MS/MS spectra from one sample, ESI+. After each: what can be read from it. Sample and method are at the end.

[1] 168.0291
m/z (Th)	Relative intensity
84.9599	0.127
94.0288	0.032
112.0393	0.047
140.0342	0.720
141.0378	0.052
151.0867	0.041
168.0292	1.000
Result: Mass differences fit CO to 140.0342. Tentatively 2,6-Pyridinedicarboxylic acid, O=C(O)c1cccc(C(=O)O)n1 (C7H5NO4, [M+H]+). Likely class: Pyridines and derivatives. A better scan would help confirm this. Estimated probability 0.67. It comes off at 0.5 min.
Chance of each structure for C7H5NO4 [M+H]+: 2,6-Pyridinedicarboxylic acid, O=C(O)c1cccc(C(=O)O)n1 67%; other 33%

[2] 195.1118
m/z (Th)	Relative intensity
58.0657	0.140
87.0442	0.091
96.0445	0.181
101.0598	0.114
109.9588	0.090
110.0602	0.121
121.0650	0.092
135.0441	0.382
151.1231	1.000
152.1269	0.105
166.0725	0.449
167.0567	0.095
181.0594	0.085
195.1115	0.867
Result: Mass differences fit CO2 to 151.1231. Ion C10H15N2O2+, likely [M+H]+ of C10H14N2O2; structure open. A better scan would help confirm this. Estimated probability 0.76. It comes off at 0.5 min.

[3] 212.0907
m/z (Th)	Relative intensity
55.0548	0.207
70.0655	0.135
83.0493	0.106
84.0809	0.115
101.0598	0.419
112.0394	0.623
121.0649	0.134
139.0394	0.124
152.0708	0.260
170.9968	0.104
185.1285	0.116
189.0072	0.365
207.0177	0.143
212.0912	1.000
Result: Mass differences fit C2H4O2 to 152.0708, C5H7NO3 to 83.0493. Tentative composition C10H14NO4+. Estimated probability 0.78. It comes off at 0.5 min.

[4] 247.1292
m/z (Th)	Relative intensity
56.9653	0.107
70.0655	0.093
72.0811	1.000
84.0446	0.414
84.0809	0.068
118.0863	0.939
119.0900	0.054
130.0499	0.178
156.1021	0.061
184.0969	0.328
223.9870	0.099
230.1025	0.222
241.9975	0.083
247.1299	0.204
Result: Mass differences fit NH3 to 230.1025, C5H7NO3 to 118.0863. Tentatively gamma-glutamylvaline, CC(C)C(NC(=O)CCC(N)C(=O)O)C(=O)O (C10H18N2O5, [M+H]+). Likely class: Carboxylic acids and derivatives. Estimated probability 0.68. It comes off at 0.5 min.
Chance of each structure for C10H18N2O5 [M+H]+: gamma-glutamylvaline, CC(C)C(NC(=O)CCC(N)C(=O)O)C(=O)O 68%; 2-amino-5-[[(1S)-1-carboxybutyl]amino]-5-oxopentanoic acid, CCCC(NC(=O)CCC(N)C(=O)O)C(=O)O 4%; other 28%

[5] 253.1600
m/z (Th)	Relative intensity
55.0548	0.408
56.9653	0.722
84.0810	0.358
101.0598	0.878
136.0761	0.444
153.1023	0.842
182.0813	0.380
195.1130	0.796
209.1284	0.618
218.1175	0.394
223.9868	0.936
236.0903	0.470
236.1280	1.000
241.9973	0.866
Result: Fragments with one fitting formula: 55.0548 C4H7+. Formula: undetermined. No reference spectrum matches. It comes off at 0.5 min.

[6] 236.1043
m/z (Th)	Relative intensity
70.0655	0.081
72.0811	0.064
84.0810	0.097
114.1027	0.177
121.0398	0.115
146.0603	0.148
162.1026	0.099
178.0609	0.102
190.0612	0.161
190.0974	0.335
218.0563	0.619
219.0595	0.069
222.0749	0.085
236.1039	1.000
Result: Tentative composition C11H14N3O3+. A better scan would help confirm this. Estimated probability 0.83. It comes off at 0.5 min.

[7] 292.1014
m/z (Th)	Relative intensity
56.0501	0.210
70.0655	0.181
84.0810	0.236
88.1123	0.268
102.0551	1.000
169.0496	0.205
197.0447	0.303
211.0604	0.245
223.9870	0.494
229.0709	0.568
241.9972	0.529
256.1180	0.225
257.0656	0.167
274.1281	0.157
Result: Mass differences fit H2O + NH3 to 257.0656. Fragments with one fitting formula: 102.0551 C4H8NO2+, 88.1123 C5H14N+, 84.0810 C5H10N+, 70.0655 C4H8N+, 56.0501 C3H6N+. Often a marker: 84.0810 (lysine or pipecolate immonium), 70.0655 (proline immonium); isomers are possible. Formula: undetermined. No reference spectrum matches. It comes off at 0.5 min.

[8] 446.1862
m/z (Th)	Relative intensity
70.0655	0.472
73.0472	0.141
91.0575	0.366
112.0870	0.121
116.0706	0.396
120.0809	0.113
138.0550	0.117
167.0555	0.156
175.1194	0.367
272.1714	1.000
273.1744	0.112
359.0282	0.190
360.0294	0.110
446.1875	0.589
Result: Ion C17H28N5O9+, likely [M+H]+ of C17H27N5O9; structure open. Likely class: Carboxylic acids and derivatives. Estimated probability 0.89. It comes off at 0.5 min.

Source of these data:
Organism: Rattus norvegicus
MS platform: Q Exactive
Material: feces
Data set: ONR RatStudy
Tags: Sleep Deprivation
